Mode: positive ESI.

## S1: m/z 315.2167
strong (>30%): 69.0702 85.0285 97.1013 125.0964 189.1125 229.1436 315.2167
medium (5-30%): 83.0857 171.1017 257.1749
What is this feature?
Tentative composition C17H31O5+. It comes off at 245 s.
Peak assignments: 69.0702 C5H9+; 83.0857 C6H11+; 85.0285 C4H5O2+; 97.1013 C7H13+; 125.0964 C8H13O+; 171.1017 C9H15O3+; 189.1125 C9H17O4+; 229.1436 C12H21O4+ (loss of C5H10O); 257.1749 C14H25O4+ (loss of C3H6O); 315.2167 precursor

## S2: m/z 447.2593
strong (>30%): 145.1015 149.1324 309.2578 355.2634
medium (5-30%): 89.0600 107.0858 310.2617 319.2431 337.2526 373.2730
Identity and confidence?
Ion formula C22H39O9+; adduct and structure open. A better scan would help confirm this. Some main peaks are unassigned, so the spectrum may be mixed. It comes off at 248 s.

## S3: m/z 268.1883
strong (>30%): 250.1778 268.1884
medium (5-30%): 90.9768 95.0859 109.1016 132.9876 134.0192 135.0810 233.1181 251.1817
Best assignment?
Neutral losses: H2O to 250.1778. No formula scored well. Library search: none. It comes off at 243 s.

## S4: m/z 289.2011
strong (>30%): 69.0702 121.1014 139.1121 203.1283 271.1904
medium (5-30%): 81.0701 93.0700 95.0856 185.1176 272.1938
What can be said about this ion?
[M+H]+ of C15H28O5; best candidate, uncertain: neopentyl glycol sebacate, CC(C)(CO)COC(=O)CCCCCCCCC(=O)O. It comes off at 249 s.
Chance of each structure for C15H28O5 [M+H]+: neopentyl glycol sebacate, CC(C)(CO)COC(=O)CCCCCCCCC(=O)O (0.51); 10-(5-hydroxypentoxy)-10-oxodecanoic acid, O=C(O)CCCCCCCCC(=O)OCCCCCO (0.04); 10-(4-hydroxypentoxy)-10-oxodecanoic acid, CC(O)CCCOC(=O)CCCCCCCCC(=O)O (0.04); other (0.41)
Peak assignments: 69.0702 C5H9+; 81.0701 C6H9+; 93.0700 C7H9+; 95.0856 C7H11+; 121.1014 C9H13+; 139.1121 C9H15O+; 185.1176 C10H17O3+; 203.1283 C10H19O4+ (loss of C5H10O); 271.1904 C15H27O4+ (loss of H2O)

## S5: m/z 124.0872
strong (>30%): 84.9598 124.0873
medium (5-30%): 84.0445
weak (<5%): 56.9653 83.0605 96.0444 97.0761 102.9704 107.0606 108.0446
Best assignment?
Tentative composition C6H10N3+. May be an in-source fragment. It comes off at 246 s.

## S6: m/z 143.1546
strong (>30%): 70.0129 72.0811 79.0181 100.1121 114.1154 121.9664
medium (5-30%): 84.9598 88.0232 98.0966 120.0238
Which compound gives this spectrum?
Ion C8H19N2+, likely [M+H]+ of C8H18N2; structure open. Some main peaks are unassigned, so the spectrum may be mixed. It comes off at 249 s.

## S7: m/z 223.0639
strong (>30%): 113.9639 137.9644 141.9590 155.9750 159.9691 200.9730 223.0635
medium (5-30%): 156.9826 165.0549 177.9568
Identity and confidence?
Reads as inorganic or metal-containing ion. It comes off at 247 s.

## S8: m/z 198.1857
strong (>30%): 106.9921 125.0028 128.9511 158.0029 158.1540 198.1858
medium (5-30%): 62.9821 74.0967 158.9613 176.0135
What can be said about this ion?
Tentative composition C12H24NO+. This spectrum alone may not be enough to confirm it. Some main peaks are unassigned, so the spectrum may be mixed. It comes off at 244 s.

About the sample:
Organism or sample type: Homo sapiens
Instrument: Q Exactive
Study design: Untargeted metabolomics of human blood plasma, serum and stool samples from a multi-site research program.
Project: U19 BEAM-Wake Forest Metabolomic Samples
